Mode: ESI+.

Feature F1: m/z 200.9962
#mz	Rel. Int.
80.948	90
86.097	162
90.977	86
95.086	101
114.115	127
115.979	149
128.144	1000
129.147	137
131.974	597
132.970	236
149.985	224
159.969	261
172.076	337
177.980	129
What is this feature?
Likely inorganic or metal-containing ion. tR 362 s.

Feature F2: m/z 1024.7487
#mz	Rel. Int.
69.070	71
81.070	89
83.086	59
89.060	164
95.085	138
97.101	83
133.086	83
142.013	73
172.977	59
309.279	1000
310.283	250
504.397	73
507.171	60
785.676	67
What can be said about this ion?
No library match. Formula: undetermined. Small ions: 142.013 C5H4NO4+, 133.086 C6H13O3+, 97.101 C7H13+, 95.085 C7H11+, 89.060 C4H9O2+, 83.086 C6H11+, 81.070 C6H9+, 69.070 C5H9+. Often a marker: 89.060 (polyethylene glycol unit); isomers are possible. tR 481 s.

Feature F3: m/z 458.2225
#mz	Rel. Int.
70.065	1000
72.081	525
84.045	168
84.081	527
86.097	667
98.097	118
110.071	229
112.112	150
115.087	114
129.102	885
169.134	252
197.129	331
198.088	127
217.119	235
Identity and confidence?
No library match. Formula: undetermined. Small ions: 169.134 C9H17N2O+, 129.102 C6H13N2O+, 115.087 C5H11N2O+, 112.112 C7H14N+, 110.071 C5H8N3+, 98.097 C6H12N+, 86.097 C5H12N+, 84.081 C5H10N+, 84.045 C4H6NO+, 72.081 C4H10N+, 70.065 C4H8N+. Often a marker: 110.071 (histidine immonium), 86.097 (leucine or isoleucine immonium), 84.081 (lysine or pipecolate immonium); isomers are possible. tR 36 s.

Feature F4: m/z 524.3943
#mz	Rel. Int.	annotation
86.096	563	C5H12N+
91.887	57
91.890	121
132.102	1000	C6H14NO2+
132.988	51
133.106	85
430.371	34
Which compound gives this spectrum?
Ion formula probably C30H54NO6+. Another ion of the same compound would help confirm this. tR 297 s.

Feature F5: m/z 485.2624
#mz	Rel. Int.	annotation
70.065	101	C4H8N+
72.081	96	C4H10N+
84.044	125	C4H6NO+
84.081	54	C5H10N+
86.096	1000	C5H12N+
101.071	102	C4H9N2O+
120.081	59	C8H10N+
129.102	64	C6H13N2O+
132.102	88	C6H14NO2+
159.092	63	C10H11N2+
197.129	86	C10H17N2O2+
242.150	117	C11H20N3O3+
243.134	122	C11H19N2O4+
245.186	78	C12H25N2O3+
What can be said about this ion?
Ion formula probably C22H37N4O8+. tR 181 s.

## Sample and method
Sample origin: Prevotella bivia
Mass spectrometer: Q Exactive
Preparation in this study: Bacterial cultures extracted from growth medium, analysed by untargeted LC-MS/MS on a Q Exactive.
Strain: G000262545 | Prevotella bivia A02
Material: bacterial culture
Treatment: bile acids added
Time: 72 h
Dataset: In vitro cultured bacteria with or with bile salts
